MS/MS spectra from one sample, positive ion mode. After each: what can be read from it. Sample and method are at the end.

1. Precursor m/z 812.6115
228.2039 [180] 227.2006 [999] [C14H27O2+] 200.1728 [125] 199.1694 [847] [C12H23O2+] 171.1380 [162] [C10H19O2+] 95.0861 [36] 57.0707 [35]
Interpretation: Likely CCCCCCCCCCCC(=O)OCCOCCOCCOCCOCCOCCOCCOCCOCCOCCOC(=O)CCCCCCCCC or a close isomer (C42H82O13, [M+NH4]+). tR 17.7 min.
Structure candidates for C42H82O13 [M+NH4]+, most likely first: CCCCCCCCCCCC(=O)OCCOCCOCCOCCOCCOCCOCCOCCOCCOCCOC(=O)CCCCCCCCC, p=75% | none of these, p=25%

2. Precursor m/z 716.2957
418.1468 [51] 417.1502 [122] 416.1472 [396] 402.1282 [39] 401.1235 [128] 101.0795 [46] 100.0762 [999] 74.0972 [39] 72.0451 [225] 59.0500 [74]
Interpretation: Small ions: 100.0762 C5H10NO+, 72.0451 C3H6NO+, 59.0500 C3H7O+. tR 17.5 min.

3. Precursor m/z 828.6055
228.2039 [146] 227.2006 [970] [C14H27O2+] 172.1413 [114] 171.1380 [999] [C10H19O2+]
Interpretation: Likely CCCCCCCCCCCC(=O)OCCOCCOCCOCCOCCOCCOCCOCCOCCOCCOCCOC(=O)CCCCCCC or a close isomer (C42H82O14, [M+NH4]+). Class: Glycerolipids. tR 17.8 min.
Structure candidates for C42H82O14 [M+NH4]+, most likely first: CCCCCCCCCCCC(=O)OCCOCCOCCOCCOCCOCCOCCOCCOCCOCCOCCOC(=O)CCCCCCC, p=75% | none of these, p=25%

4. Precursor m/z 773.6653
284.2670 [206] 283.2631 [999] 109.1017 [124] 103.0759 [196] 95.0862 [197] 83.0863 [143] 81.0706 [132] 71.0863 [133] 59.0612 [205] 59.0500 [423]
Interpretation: Small ions: 109.1017 C8H13+, 103.0759 C5H11O2+, 95.0862 C7H11+, 83.0863 C6H11+, 81.0706 C6H9+, 71.0863 C5H11+, 59.0612 C2H7N2+, 59.0500 C3H7O+. tR 17.6 min.

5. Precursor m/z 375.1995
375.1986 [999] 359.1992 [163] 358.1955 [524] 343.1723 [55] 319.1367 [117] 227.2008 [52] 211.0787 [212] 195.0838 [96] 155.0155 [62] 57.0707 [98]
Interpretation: C22H31O3S+; most likely C22H30O3S as [M+H]+. No structure assigned. tR 17.2 min.

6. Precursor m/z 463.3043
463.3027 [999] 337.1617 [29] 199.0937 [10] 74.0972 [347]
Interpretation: Ion formula C25H44NaO6+; adduct and structure open. Another ion of the same compound would help confirm this. tR 17.3 min.

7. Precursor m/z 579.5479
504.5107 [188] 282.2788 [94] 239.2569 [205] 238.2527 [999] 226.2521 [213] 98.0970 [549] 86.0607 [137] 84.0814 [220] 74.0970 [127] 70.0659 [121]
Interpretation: Small ions: 98.0970 C6H12N+, 86.0607 C4H8NO+, 84.0814 C5H10N+, 74.0970 C4H12N+, 70.0659 C4H8N+. tR 17.1 min.

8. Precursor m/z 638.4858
636.3522 [48] 283.2626 [34] 228.2042 [144] 227.2006 [999] [C14H27O2+] 158.1255 [82] 157.1225 [978] [C9H17O2+] 85.1018 [39] 74.0972 [292] 59.0501 [39]
Interpretation: Ion formula probably C33H68NO10+. Class: Fatty Acyls. tR 17.4 min.

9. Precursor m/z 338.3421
135.1173 [466] [C10H15+] 111.1173 [517] [C8H15+] 109.1017 [400] [C8H13+] 97.1018 [850] [C7H13+] 95.0861 [688] [C7H11+] 83.0862 [999] [C6H11+] 81.0705 [533] [C6H9+] 71.0864 [595] [C5H11+] 69.0707 [895] [C5H9+] 57.0708 [730] [C4H9+]
Interpretation: C22H44NO+; most likely C22H43NO as [M+H]+. No structure assigned. tR 17.2 min.

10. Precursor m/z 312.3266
312.3260 [999] [C20H42NO+ precursor] 310.3106 [10] 243.2319 [28] 102.0555 [12] 95.0859 [8] [C7H11+] 89.0604 [8] 85.1018 [20] [C6H13+] 74.0972 [108] [C4H12N+] 71.0863 [25] [C5H11+] 57.0708 [33] [C4H9+]
Interpretation: C20H42NO+; most likely C20H41NO as [M+H]+. No structure assigned. tR 17.5 min.

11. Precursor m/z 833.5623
833.5590 [999] [C42H82NaO14+ precursor] 171.1383 [37] [C10H19O2+] 135.1171 [35] [C10H15+] 121.1016 [45] [C9H13+] 109.1015 [34] [C8H13+] 95.0861 [66] [C7H11+] 83.0863 [47] [C6H11+] 81.0706 [59] [C6H9+] 69.0707 [47] [C5H9+] 67.0552 [36] [C5H7+]
Interpretation: Likely CCCCCCCCCCCC(=O)OCCOCCOCCOCCOCCOCCOCCOCCOCCOCCOCCOC(=O)CCCCCCC or a close isomer (C42H82O14, [M+Na]+). Another ion of the same compound would help confirm this. tR 17.7 min.

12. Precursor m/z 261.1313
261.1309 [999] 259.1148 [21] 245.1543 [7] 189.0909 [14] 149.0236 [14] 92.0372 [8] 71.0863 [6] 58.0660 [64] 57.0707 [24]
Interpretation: Small ions: 71.0863 C5H11+, 58.0660 C3H8N+, 57.0707 C4H9+. tR 17.5 min.

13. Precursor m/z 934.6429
563.2281 [155] 528.3058 [197] 527.3003 [503] [C31H43O7+] 472.2433 [184] 471.2380 [609] [C27H35O7+] 416.1779 [233] 415.1750 [999] [C23H27O7+] 219.1745 [484] [C15H23O+] 163.1118 [307] [C11H15O+] 83.0499 [206] [C5H7O+]
Interpretation: Tentatively CC(C)(C)c1cc(CCC(=O)OCC(CO)(COC(=O)CCc2cc(C(C)(C)C)c(O)c(C(C)(C)C)c2)COC(=O)CCc2cc(C(C)(C)C)c(O)c(C(C)(C)C)c2)cc(C(C)(C)C)c1O (C56H84O10, [M+NH4]+). tR 17.3 min.
Structure candidates for C56H84O10 [M+NH4]+, most likely first: CC(C)(C)c1cc(CCC(=O)OCC(CO)(COC(=O)CCc2cc(C(C)(C)C)c(O)c(C(C)(C)C)c2)COC(=O)CCc2cc(C(C)(C)C)c(O)c(C(C)(C)C)c2)cc(C(C)(C)C)c1O, p=66% | none of these, p=34%

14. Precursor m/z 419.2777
419.2769 [999] [C23H40NaO5+ precursor] 293.1355 [54] 149.0237 [79] [C8H5O3+] 127.0370 [9] [C4H8NaO3+] 92.0374 [19] 88.0763 [7] 85.1019 [24] [C6H13+] 74.0971 [7] 71.0864 [108] [C5H11+] 57.0708 [68] [C4H9+]
Interpretation: C23H40NaO5+; most likely C23H40O5 as [M+Na]+. No structure assigned. Another ion of the same compound would help confirm this. tR 17.4 min.

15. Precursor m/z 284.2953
284.2948 [999] [C18H38NO+ precursor] 282.2206 [34] 133.0862 [41] 95.0859 [15] [C7H11+] 89.0604 [111] 85.1018 [14] [C6H13+] 83.0860 [17] [C6H11+] 74.0972 [140] [C4H12N+] 69.0707 [18] [C5H9+] 57.0709 [24] [C4H9+]
Interpretation: C18H38NO+; most likely C18H37NO as [M+H]+. No structure assigned. tR 17.1 min.
Structure candidates for C18H37NO [M+H]+, most likely first: N,N-diethyltetradecanamide, CCCCCCCCCCCCCC(=O)N(CC)CC, p=12% | none of these, p=88%

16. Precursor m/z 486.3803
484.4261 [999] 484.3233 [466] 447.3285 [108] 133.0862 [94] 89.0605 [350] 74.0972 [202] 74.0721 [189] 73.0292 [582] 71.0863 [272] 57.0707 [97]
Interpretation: Small ions: 133.0862 C6H13O3+, 89.0605 C4H9O2+, 74.0972 C4H12N+, 74.0721 C2H8N3+, 73.0292 C3H5O2+, 71.0863 C5H11+, 57.0707 C4H9+. tR 17.4 min.

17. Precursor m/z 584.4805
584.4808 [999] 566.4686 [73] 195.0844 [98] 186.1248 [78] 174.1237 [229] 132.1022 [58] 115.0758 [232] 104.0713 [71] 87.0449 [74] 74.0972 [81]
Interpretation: Small ions: 174.1237 C7H16N3O2+, 132.1022 C6H14NO2+, 115.0758 C6H11O2+, 104.0713 C4H10NO2+, 87.0449 C4H7O2+, 74.0972 C4H12N+. tR 17.1 min.

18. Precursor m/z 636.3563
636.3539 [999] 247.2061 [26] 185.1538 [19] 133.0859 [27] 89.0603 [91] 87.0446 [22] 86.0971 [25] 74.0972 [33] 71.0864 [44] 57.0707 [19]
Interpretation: Small ions: 89.0603 C4H9O2+, 87.0446 C4H7O2+, 86.0971 C5H12N+, 74.0972 C4H12N+, 71.0864 C5H11+, 57.0707 C4H9+. tR 17.1 min.

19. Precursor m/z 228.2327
228.2323 [999] [C14H30NO+ precursor] 226.1592 [31] 148.0870 [36] 116.1071 [14] [C6H14NO+] 102.0918 [98] [C5H12NO+] 88.0764 [167] [C4H10NO+] 86.0970 [15] [C5H12N+] 74.0608 [37] [C3H8NO+] 71.0865 [14] [C5H11+] 57.0707 [58] [C4H9+]
Interpretation: Likely Tetradecanamide, CCCCCCCCCCCCCC(N)=O or a close isomer (C14H29NO, [M+H]+). tR 17.6 min.
Structure candidates for C14H29NO [M+H]+, most likely first: Tetradecanamide, CCCCCCCCCCCCCC(N)=O, p=90% | none of these, p=10%

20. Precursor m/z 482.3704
228.2039 [162] 227.2006 [999] [C14H27O2+] 98.9847 [39] 89.0602 [52] [C4H9O2+] 74.0971 [34]
Interpretation: [M+NH4]+ of C24H48O8; a weak lead is CCCCCCCCCCCC(=O)OCCOCCOCCOCCOCCOCCO or something close to it. tR 17.1 min.
Structure candidates for C24H48O8 [M+NH4]+, most likely first: CCCCCCCCCCCC(=O)OCCOCCOCCOCCOCCOCCO, p=51% | none of these, p=49%

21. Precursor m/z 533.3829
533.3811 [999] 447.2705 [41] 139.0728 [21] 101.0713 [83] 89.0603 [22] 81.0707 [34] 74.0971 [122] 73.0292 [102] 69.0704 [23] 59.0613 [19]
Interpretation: Small ions: 101.0713 C4H9N2O+, 89.0603 C4H9O2+, 81.0707 C6H9+, 74.0971 C4H12N+, 73.0292 C3H5O2+, 69.0704 C5H9+, 59.0613 C2H7N2+. tR 17.6 min.

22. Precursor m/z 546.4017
341.2112 [858] 247.2059 [220] [C17H27O+] 241.1226 [199] [C16H17O2+] 133.0861 [374] 121.0651 [349] [C8H9O+] 89.0604 [999] 85.1018 [292] [C6H13+] 74.0973 [392] 71.0864 [489] [C5H11+] 57.0708 [229] [C4H9+]
Interpretation: Ion formula probably C29H56NO8+. tR 17.3 min.

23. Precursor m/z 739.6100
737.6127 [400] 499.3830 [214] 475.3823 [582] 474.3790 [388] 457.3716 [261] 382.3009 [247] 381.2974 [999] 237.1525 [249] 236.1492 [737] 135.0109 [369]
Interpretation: Ion formula probably C42H84NaO8+. Another ion of the same compound would help confirm this. Much of the strong signal is not assigned to this ion. tR 17.6 min.

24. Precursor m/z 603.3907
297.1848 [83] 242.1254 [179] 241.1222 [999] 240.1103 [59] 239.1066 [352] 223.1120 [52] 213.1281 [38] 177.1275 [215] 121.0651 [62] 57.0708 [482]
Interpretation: Small ions: 121.0651 C8H9O+, 57.0708 C4H9+. tR 17.7 min.

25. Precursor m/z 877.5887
877.5856 [999] [C44H86NaO15+ precursor] 771.1614 [10] 733.4697 [13] 678.4121 [10] 677.4083 [12] [C32H62NaO13+] 299.0626 [14] [C9H15O11+] 133.0862 [9] [C6H13O3+] 109.1019 [11] [C8H13+] 101.0716 [9] 89.0606 [9] [C4H9O2+]
Interpretation: Likely CCCCCCCCCCCC(=O)OCCOCCOCCOCCOCCOCCOCCOCCOCCOCCOCCOCCOC(=O)CCCCCCC or a close isomer (C44H86O15, [M+Na]+). Another ion of the same compound would help confirm this. tR 17.4 min.

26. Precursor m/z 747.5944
747.5927 [999] [C49H79O5+ precursor] 482.3325 [51] 481.3318 [360] [C31H45O4+] 407.2932 [115] 109.1015 [63] [C8H13+] 95.0862 [145] [C7H11+] 81.0706 [100] [C6H9+] 67.0551 [58] [C5H7+] 59.0499 [202] [C3H7O+] 57.0708 [64] [C4H9+]
Interpretation: Ion formula probably C49H79O5+. tR 17.6 min.

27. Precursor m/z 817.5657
817.5641 [999] [C42H82NaO13+ precursor] 645.4176 [25] 617.3860 [22] 403.2144 [30] [C23H31O6+] 228.2038 [31] 227.2010 [35] [C14H27O2+] 219.1742 [26] [C15H23O+] 200.1727 [28] 199.1693 [38] [C12H23O2+] 95.0861 [23] [C7H11+]
Interpretation: Likely CCCCCCCCCCCC(=O)OCCOCCOCCOCCOCCOCCOCCOCCOCCOCCOC(=O)CCCCCCCCC or a close isomer (C42H82O13, [M+Na]+). Another ion of the same compound would help confirm this. tR 17.7 min.

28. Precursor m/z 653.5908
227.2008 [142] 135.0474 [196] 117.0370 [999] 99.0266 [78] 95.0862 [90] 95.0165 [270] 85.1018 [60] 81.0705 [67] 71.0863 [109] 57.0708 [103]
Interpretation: Small ions: 95.0862 C7H11+, 85.1018 C6H13+, 81.0705 C6H9+, 71.0863 C5H11+, 57.0708 C4H9+. tR 17.8 min.

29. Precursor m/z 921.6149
921.6116 [999] [C46H90NaO16+ precursor] 777.4974 [15] [C38H74NaO14+] 721.4355 [13] [C34H66NaO14+] 363.6579 [10] 229.2084 [8] 228.2038 [26] 227.2012 [37] [C14H27O2+] 172.1412 [30] 171.1387 [38] [C10H19O2+] 89.0604 [10] [C4H9O2+]
Interpretation: C46H90NaO16+; most likely C46H90O16 as [M+Na]+. No structure assigned. Another ion of the same compound would help confirm this. tR 17.2 min.

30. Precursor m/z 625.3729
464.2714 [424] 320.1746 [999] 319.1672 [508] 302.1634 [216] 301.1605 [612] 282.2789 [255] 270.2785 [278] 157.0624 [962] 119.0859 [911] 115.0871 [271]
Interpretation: Small ions: 119.0859 C9H11+, 115.0871 C5H11N2O+. tR 17.7 min.

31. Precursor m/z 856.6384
228.2039 [135] 227.2005 [947] [C14H27O2+] 200.1728 [133] 199.1692 [999] [C12H23O2+] 95.0860 [34]
Interpretation: Likely CCCCCCCCCCCC(=O)OCCOCCOCCOCCOCCOCCOCCOCCOCCOCCOCCOC(=O)CCCCCCCCC or a close isomer (C44H86O14, [M+NH4]+). tR 17.2 min.
Structure candidates for C44H86O14 [M+NH4]+, most likely first: CCCCCCCCCCCC(=O)OCCOCCOCCOCCOCCOCCOCCOCCOCCOCCOCCOC(=O)CCCCCCCCC, p=77% | none of these, p=23%

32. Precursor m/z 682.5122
520.2965 [185] 460.2105 [112] 228.2032 [158] 227.2006 [990] [C14H27O2+] 158.1259 [93] 157.1225 [999] [C9H17O2+] 116.0532 [147] 74.0972 [108] 59.0500 [175] [C3H7O+] 57.0707 [118] [C4H9+]
Interpretation: Ion formula probably C35H72NO11+. tR 17.1 min.

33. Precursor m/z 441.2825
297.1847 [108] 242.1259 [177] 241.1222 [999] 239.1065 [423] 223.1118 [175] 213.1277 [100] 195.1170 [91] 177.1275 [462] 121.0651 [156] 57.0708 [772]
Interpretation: Small ions: 121.0651 C8H9O+, 57.0708 C4H9+. tR 17.7 min.

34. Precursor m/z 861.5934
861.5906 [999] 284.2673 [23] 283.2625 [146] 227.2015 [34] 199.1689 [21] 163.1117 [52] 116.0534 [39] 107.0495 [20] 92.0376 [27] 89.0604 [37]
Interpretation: Ion formula probably C44H86NaO14+. Another ion of the same compound would help confirm this. tR 17.2 min.

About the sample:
Species: Theonella swinhoei
Instrument: Q Exactive
Study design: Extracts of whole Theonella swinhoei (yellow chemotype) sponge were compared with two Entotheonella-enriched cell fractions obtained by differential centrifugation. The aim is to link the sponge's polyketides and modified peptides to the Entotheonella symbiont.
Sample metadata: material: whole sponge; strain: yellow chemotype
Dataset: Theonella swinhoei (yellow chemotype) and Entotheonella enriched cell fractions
